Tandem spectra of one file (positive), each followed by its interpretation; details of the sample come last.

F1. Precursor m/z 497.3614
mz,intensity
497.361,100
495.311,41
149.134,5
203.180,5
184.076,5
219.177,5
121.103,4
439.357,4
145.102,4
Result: Tentative composition C32H49O4+. A better scan would help confirm this. RT = 6.6 min

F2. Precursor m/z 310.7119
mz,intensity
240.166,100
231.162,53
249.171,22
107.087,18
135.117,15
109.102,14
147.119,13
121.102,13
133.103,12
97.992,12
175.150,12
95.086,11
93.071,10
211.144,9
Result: By mass alone: 109.102 C8H13+, 107.087 C8H11+, 95.086 C7H11+, 93.071 C7H9+. RT = 7.5 min

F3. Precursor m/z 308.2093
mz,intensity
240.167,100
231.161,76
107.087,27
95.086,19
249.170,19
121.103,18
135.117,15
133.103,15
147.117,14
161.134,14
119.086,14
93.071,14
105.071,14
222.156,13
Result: By mass alone: 121.103 C9H13+, 107.087 C8H11+, 105.071 C8H9+, 95.086 C7H11+, 93.071 C7H9+. RT = 7.5 min

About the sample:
Species: Mus musculus
MS platform: maXis
Preparation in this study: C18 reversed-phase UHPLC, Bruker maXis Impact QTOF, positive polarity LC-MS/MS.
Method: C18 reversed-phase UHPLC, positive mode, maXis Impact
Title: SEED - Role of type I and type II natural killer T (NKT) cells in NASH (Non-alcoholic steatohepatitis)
